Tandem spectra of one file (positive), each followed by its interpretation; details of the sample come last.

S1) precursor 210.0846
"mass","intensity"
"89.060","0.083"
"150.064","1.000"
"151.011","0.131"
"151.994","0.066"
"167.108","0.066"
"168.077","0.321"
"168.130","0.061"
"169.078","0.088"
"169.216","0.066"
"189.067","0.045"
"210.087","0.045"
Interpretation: Neutral losses: C3H9N to 151.011, C2H4O2 to 150.064. Low-mass fragments fit 89.060 C4H9O2+. Retention 9.3 min.

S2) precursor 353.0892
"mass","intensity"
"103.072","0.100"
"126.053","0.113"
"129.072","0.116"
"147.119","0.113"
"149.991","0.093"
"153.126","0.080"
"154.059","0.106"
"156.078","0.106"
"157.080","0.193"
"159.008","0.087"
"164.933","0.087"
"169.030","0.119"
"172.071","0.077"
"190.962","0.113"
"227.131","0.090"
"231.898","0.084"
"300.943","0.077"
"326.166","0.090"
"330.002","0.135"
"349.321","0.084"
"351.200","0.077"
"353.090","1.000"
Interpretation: Ion formula probably C14H17N4O5S+. This scan alone may not settle the call. Retention 3.7 min.

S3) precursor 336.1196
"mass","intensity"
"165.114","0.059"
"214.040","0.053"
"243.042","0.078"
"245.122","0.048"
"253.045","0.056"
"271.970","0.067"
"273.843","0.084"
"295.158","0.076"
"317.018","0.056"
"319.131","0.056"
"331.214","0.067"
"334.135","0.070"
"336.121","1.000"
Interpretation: The ion is C18H19NNaO4+. This ion alone may not settle the call. Retention 5.0 min.

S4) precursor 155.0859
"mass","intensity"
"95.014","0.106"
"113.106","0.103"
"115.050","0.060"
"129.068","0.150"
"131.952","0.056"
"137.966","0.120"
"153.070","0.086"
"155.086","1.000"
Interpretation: Ion formula probably C12H11+. Retention 4.5 min.

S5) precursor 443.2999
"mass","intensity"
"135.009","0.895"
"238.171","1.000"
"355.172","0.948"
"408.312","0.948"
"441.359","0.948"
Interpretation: Ion formula probably C24H43O7+. Retention 6.9 min.

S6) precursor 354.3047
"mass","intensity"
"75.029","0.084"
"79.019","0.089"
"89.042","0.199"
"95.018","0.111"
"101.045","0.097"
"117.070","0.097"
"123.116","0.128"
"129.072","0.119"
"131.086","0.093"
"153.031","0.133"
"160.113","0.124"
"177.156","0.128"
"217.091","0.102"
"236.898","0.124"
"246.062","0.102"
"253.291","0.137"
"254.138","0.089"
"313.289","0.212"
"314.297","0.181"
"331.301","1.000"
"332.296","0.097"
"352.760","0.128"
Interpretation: Low-mass fragments fit 131.086 C10H11+, 123.116 C9H15+, 117.070 C9H9+. Retention 6.7 min.

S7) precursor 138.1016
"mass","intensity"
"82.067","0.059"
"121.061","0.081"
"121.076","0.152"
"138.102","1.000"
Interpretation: Ion formula probably C7H12N3+. This scan alone may not settle the call. Retention 9.6 min.
Assigned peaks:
- 138.102 = C7H12N3+ precursor
- 121.076 = C7H9N2+ loss of NH3

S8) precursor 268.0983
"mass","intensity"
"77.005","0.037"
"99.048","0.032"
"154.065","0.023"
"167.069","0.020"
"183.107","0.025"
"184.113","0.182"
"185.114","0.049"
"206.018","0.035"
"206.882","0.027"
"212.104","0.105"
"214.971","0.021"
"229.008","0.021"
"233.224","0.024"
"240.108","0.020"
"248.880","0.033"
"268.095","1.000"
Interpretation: Ion formula probably C16H14NO3+. This scan alone may not settle the call. Retention 4.7 min.

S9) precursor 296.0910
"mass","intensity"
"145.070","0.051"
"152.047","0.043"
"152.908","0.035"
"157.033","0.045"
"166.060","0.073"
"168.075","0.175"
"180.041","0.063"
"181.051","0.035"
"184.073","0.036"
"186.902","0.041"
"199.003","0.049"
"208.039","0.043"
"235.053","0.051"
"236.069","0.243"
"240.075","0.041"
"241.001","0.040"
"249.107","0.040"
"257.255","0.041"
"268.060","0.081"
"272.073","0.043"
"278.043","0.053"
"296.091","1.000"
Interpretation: Ion formula probably C17H14NO4+. This scan alone may not settle the call. Retention 2.5 min.

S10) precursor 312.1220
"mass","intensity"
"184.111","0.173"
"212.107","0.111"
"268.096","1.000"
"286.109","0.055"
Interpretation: Ion C18H18NO4+, likely [M+H]+ of C18H17NO4; structure open. Retention 5.1 min.
Assigned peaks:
- 268.096 = C16H14NO3+ loss of C2H4O
- 212.107 = C14H14NO+
- 184.111 = C13H14N+
Ranked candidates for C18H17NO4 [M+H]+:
- C=COC(=O)c1cc2cc3c4c(c2oc1=O)CCCN4CCC3 (in silico), p=0.10
- none of these, p=0.90

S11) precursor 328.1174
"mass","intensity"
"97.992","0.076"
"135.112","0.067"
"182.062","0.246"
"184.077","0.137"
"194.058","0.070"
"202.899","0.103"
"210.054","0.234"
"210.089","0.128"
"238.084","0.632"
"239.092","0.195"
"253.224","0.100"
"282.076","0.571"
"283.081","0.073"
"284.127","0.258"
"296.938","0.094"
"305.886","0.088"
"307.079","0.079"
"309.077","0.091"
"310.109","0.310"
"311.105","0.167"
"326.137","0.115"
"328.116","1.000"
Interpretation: Ion formula probably C18H18NO5+. Retention 2.7 min.
Assigned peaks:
- 328.116 = C18H18NO5+ precursor
- 284.127 = C17H18NO3+ loss of CO2
- 282.076 = C16H12NO4+ loss of C2H6O
- 239.092 = C12H15O5+ loss of C6H3N
- 238.084 = C12H14O5+•
- 210.089 = C11H14O4+•
- 210.054 = C13H8NO2+
- 194.058 = C10H10O4+•
Ranked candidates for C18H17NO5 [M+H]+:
- CCOC(=O)c1ccc(N=Cc2ccc(OC)c(C(=O)O)c2)cc1, p=0.06
- CCOC(=O)c1cc2n(c1C1(O)OC(=O)c3ccccc31)CCC2, p=0.04
- none of these, p=0.90

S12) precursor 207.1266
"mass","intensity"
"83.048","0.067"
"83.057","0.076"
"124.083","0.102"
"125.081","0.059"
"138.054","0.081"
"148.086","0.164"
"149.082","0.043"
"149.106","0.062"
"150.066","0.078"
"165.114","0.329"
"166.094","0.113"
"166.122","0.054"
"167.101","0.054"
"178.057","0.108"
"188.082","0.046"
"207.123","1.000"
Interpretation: Ion C10H15N4O+, likely [M+H]+ of C10H14N4O; structure open. Retention 8.8 min.

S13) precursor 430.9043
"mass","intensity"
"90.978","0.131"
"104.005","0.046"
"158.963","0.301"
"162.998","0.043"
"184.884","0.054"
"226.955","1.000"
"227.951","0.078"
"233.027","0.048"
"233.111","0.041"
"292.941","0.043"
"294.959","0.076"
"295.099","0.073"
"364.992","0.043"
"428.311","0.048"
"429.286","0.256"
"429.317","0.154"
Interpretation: Likely inorganic or metal-containing ion. Retention 10.3 min.

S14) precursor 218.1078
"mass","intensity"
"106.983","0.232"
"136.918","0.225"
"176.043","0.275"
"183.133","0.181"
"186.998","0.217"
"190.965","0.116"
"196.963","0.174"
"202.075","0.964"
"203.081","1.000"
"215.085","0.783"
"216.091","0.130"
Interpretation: Likely metal adduct ion. Retention 4.5 min.

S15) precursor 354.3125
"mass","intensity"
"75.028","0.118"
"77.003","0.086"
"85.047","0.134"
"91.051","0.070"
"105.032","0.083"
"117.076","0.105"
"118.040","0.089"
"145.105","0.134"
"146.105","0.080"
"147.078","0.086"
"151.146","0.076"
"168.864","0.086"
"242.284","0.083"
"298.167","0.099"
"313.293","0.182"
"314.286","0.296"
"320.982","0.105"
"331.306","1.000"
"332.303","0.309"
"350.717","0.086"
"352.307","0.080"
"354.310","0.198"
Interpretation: The ion is C23H41NNa+. This ion alone may not settle the call. Some main peaks are unassigned, so the spectrum may be mixed. Retention 6.6 min.

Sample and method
Study organism: Homo sapiens
MS platform: maXis
Study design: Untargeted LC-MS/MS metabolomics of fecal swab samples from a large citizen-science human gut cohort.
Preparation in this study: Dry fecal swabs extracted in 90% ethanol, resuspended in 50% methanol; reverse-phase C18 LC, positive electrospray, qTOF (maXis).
Project: AmericanGut3K dataset
